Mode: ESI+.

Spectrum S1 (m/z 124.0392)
[61.9947, 117]
[78.0341, 186] <C5H4N+ loss of CH2O2>
[80.0500, 348] <C5H6N+ loss of CO2>
[81.0531, 162]
[96.0447, 418] <C5H6NO+ loss of CO>
[96.1305, 141]
[124.0396, 999] <C6H6NO2+ (precursor)>
Annotation?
Likely nicotinic acid, O=C(O)c1cccnc1 (C6H5NO2, [M+H]+). Class: Pyridines and derivatives. Estimated probability 0.85. The spectrum may be mixed. RT = 23.8 min CE 53.
Candidates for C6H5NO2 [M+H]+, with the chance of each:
- 0.85 nicotinic acid, O=C(O)c1cccnc1
- 0.15 none of these

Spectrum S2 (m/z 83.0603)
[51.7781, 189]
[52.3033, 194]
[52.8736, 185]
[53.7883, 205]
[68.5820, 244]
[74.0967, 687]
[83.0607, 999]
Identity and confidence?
The ion is C4H7N2+. This scan alone may not settle the call. Much of the strong signal is not assigned to this ion. RT = 23.8 min CE 53.

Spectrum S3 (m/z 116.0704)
[70.0654, 999] <C4H8N+ loss of CH2O2>
[71.0131, 105] <C3H3O2+ loss of C2H7N>
[88.0396, 94] <C3H6NO2+ loss of C2H4>
[116.0710, 122] <C5H10NO2+ (precursor)>
Best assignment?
Tentatively Proline, O=C(O)C1CCCN1 (C5H9NO2, [M+H]+). Class: Carboxylic acids and derivatives. Estimated probability 0.59. RT = 23.8 min CE 53.
Candidates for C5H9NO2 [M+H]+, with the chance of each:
- 0.59 Proline, O=C(O)C1CCCN1
- 0.41 none of these

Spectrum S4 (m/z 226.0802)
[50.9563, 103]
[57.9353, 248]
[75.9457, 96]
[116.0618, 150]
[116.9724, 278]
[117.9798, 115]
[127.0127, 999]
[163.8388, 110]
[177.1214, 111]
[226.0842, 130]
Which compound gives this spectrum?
The ion is C12H15ClNO+. What was isolated is the M+2 isotope of that ion. RT = 23.8 min CE 53.

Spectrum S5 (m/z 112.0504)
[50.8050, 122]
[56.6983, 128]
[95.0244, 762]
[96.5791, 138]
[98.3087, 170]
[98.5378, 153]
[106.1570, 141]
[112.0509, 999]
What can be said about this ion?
The ion is C4H6N3O+. This scan alone may not settle the call. RT = 23.8 min CE 53.

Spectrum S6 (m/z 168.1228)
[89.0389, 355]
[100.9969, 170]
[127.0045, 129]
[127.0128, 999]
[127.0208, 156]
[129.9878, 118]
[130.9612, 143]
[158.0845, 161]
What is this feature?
Tentative composition C6H18NO4+. Much of the strong signal is not assigned to this ion. RT = 23.8 min CE 53.

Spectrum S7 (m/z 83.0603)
[56.0499, 999] <C3H6N+ loss of HCN>
[63.3944, 210]
[63.8248, 198]
[71.9102, 210]
[76.3783, 253]
Best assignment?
C4H7N2+; most likely C4H6N2 as [M+H]+. No structure assigned. This scan alone may not settle the call. Estimated probability 0.71. RT = 23.9 min CE 53.
Candidates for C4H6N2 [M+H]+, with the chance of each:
- 0.37 Fomepizole, Cc1cn[nH]c1
- 0.11 1-Methylimidazole, Cn1ccnc1
- 0.05 4-methylimidazole, Cc1cnc[nH]1
- 0.47 none of these

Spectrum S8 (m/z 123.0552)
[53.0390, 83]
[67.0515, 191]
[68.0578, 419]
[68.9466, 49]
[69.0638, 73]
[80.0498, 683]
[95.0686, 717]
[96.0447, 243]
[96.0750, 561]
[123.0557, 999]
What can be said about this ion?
The ion is C6H7N2O+. The spectrum may be mixed. RT = 23.9 min CE 53.

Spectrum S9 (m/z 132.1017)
[58.9895, 128]
[71.0997, 124]
[72.0491, 123]
[86.0966, 999] <C5H12N+ loss of CH2O2>
[116.9465, 135]
Identity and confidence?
C6H14NO2+; most likely C6H13NO2 as [M+H]+. No structure assigned. Estimated probability 0.80. RT = 23.9 min CE 53.
Candidates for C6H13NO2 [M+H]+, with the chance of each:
- 0.27 Isoleucine, CCC(C)C(N)C(=O)O
- 0.05 Leucine, CC(C)CC(N)C(=O)O
- 0.68 none of these

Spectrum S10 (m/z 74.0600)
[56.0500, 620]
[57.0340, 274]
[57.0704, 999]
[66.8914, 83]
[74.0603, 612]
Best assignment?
C3H8NO+; most likely C3H7NO as [M+H]+. No structure assigned. The spectrum may be mixed. RT = 23.9 min CE 53.

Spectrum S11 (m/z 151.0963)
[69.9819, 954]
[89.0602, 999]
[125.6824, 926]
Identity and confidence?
The ion is C6H15O4+. This scan alone may not settle the call. Much of the strong signal is not assigned to this ion. RT = 23.9 min CE 53.

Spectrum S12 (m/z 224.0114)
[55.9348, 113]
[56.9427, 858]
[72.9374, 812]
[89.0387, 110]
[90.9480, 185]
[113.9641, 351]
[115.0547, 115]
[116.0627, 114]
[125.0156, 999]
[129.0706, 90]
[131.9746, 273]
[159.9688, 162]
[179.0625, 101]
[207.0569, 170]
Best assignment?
Unassigned. The spectrum may be mixed. RT = 23.9 min CE 53.

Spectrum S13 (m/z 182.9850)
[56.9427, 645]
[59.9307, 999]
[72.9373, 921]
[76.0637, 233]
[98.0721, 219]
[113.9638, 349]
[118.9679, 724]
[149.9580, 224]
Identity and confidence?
Reads as inorganic or metal-containing ion. Estimated probability 0.80. RT = 23.9 min CE 53.

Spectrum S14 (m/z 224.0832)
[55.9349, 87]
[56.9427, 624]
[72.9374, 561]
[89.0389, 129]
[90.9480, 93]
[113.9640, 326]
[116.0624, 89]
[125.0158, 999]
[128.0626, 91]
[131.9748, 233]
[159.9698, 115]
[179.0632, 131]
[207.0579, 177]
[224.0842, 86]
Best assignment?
The ion is C12H15ClNO+. Much of the strong signal is not assigned to this ion. RT = 23.9 min CE 53.

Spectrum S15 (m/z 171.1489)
[55.0547, 549] <C4H7+>
[63.9243, 111]
[72.0447, 999] <C3H6NO+ loss of C6H13N>
[89.0709, 238] <C3H9N2O+ loss of C6H10>
[90.0240, 139]
[171.1501, 295] <C9H19N2O+ (precursor)>
What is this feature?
C9H19N2O+; most likely C9H18N2O as [M+H]+. No structure assigned. Estimated probability 0.86. RT = 23.9 min CE 53.
Candidates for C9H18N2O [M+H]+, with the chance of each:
- 0.30 3-Cyclohexyl-1,1-dimethylurea, CN(C)C(=O)NC1CCCCC1
- 0.07 1-Cyclohexyl-3-ethylurea, CCNC(=O)NC1CCCCC1
- 0.63 none of these

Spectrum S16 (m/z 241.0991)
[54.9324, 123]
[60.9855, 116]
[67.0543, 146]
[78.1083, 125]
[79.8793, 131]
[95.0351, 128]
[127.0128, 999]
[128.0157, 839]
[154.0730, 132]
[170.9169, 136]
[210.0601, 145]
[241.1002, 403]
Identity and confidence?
Unknown. RT = 23.9 min CE 53.

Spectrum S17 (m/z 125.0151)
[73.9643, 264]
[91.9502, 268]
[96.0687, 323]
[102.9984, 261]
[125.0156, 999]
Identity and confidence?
Tentative composition C7H6Cl+. This scan alone may not settle the call. RT = 23.9 min CE 53.

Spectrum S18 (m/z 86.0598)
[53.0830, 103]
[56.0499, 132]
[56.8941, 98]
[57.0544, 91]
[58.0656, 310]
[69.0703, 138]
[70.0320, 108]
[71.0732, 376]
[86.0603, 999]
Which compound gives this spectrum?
The ion is C4H8NO+. This scan alone may not settle the call. RT = 23.9 min CE 53.

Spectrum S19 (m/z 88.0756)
[51.0649, 11]
[53.0666, 11]
[61.9700, 13]
[69.0493, 12]
[70.0654, 361] <C4H8N+ loss of H2O>
[71.0130, 242]
[88.0760, 999] <C4H10NO+ (precursor)>
Identity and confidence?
C4H10NO+; most likely C4H9NO as [M+H]+. No structure assigned. Estimated probability 0.86. RT = 24.0 min CE 53.
Candidates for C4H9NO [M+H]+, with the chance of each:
- 0.28 2-(1-Aziridinyl)ethanol, OCCN1CC1
- 0.08 3-aminobut-3-en-2-ol, C=C(N)C(C)O
- 0.06 (1-methylaziridin-2-yl)methanol, CN1CC1CO
- 0.58 none of these

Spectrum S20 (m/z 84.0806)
[56.0500, 484] <C3H6N+ loss of C2H4>
[75.9305, 139]
[84.0811, 999] <C5H10N+ (precursor)>
Annotation?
C5H10N+; most likely C5H9N as [M+H]+. No structure assigned. This scan alone may not settle the call. Estimated probability 0.75. The spectrum may be mixed. RT = 24.0 min CE 53.
Candidates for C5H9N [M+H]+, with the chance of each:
- 0.29 Pentanenitrile, CCCCC#N
- 0.06 2-Methylbutyronitrile, CCC(C)C#N
- 0.03 1-methyl-1-azaspiro[2.2]pentane, CN1CC12CC2
- 0.62 none of these

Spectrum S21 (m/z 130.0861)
[50.9315, 271]
[57.0704, 999] <C4H9+ loss of C2H3NO2>
[60.9963, 285]
[70.0654, 611] <C4H8N+ loss of C2H4O2>
[74.0966, 854] <C4H12N+ loss of C2O2>
[84.0807, 372] <C5H10N+ loss of CH2O2>
[88.0395, 327] <C3H6NO2+ loss of C3H6>
[120.8538, 281]
What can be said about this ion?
C6H12NO2+; most likely C6H11NO2 as [M+H]+. No structure assigned. Estimated probability 0.88. The spectrum may be mixed. RT = 24.0 min CE 53.
Candidates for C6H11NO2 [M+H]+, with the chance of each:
- 0.04 2-iminohexanoic acid, CCCCC(=N)C(=O)O
- 0.04 2-imino-3-methylpentanoic acid, CCC(C)C(=N)C(=O)O
- 0.03 Pipecolic acid, O=C(O)C1CCCCN1
- 0.89 none of these

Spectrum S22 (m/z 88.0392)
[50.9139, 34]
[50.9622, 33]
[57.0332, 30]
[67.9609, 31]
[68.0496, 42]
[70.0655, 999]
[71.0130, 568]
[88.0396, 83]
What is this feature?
The ion is C3H6NO2+. The spectrum may be mixed. RT = 24.0 min CE 53.

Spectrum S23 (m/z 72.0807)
[51.6025, 40]
[53.8824, 45]
[55.0548, 259] <C4H7+ loss of NH3>
[56.0500, 73] <C3H6N+ loss of CH4>
[57.0578, 175]
[59.3645, 37]
[64.7023, 45]
[70.0652, 50]
[72.0811, 999] <C4H10N+ (precursor)>
Best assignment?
The ion is C4H10N+. Estimated probability 1.00. RT = 24.0 min CE 53.

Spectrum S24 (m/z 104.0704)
[58.0656, 683] <C3H8N+ loss of CH2O2>
[59.0733, 56]
[60.0812, 999] <C3H10N+ loss of CO2>
[61.9418, 35]
[104.0710, 52] <C4H10NO2+ (precursor)>
Annotation?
C4H10NO2+; most likely C4H9NO2 as [M+H]+. No structure assigned. Estimated probability 0.74. The spectrum may be mixed. RT = 24.0 min CE 53.

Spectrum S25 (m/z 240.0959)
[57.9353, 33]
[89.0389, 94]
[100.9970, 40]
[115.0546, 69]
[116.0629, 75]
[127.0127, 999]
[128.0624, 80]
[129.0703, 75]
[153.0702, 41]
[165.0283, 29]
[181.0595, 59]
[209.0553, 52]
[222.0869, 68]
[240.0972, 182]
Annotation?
The ion is C13H17ClNO+. What was isolated is the M+2 isotope of that ion. RT = 24.0 min CE 53.

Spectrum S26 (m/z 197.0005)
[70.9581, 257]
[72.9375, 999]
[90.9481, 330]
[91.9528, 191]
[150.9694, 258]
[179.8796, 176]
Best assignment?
Reads as inorganic or metal-containing ion. Estimated probability 0.80. RT = 24.0 min CE 53.

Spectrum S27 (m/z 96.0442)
[54.0344, 54] <C3H4N+ loss of C2H2O>
[55.0376, 41]
[68.0499, 81] <C4H6N+ loss of CO>
[79.0418, 252] <C5H5N+•>
[96.0447, 999] <C5H6NO+ (precursor)>
Annotation?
Tentatively Pyridine-N-oxide, [O-][n+]1ccccc1 (C5H5NO, [M+H]+). Estimated probability 0.54. RT = 24.0 min CE 53.
Candidates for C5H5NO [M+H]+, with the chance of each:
- 0.54 Pyridine-N-oxide, [O-][n+]1ccccc1
- 0.10 N-cyclopenta-2,4-dien-1-ylidenehydroxylamine, ON=C1C=CC=C1
- 0.36 none of these

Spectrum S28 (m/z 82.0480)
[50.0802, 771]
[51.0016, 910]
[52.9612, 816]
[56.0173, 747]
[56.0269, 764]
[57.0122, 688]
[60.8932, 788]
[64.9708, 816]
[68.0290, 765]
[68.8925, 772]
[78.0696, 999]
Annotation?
The ion is C4H5N2+. What was isolated is the M+1 isotope of that ion. RT = 24.0 min CE 53.

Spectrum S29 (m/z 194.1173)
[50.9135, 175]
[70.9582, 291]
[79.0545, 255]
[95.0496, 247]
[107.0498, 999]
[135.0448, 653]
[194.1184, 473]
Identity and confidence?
Neutral losses: C3H9N to 135.0448. RT = 24.0 min CE 53.

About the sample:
Sample origin: Rattus norvegicus
Acquired on: Thermo Q Exactive Orbitrap
Study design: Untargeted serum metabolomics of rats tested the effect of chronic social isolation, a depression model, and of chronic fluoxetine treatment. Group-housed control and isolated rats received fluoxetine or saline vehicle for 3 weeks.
Sample: dose: 15 mg/kg/day; time: 3 weeks treatment; treatment: fluoxetine; health: control (group housed); material: serum
Title: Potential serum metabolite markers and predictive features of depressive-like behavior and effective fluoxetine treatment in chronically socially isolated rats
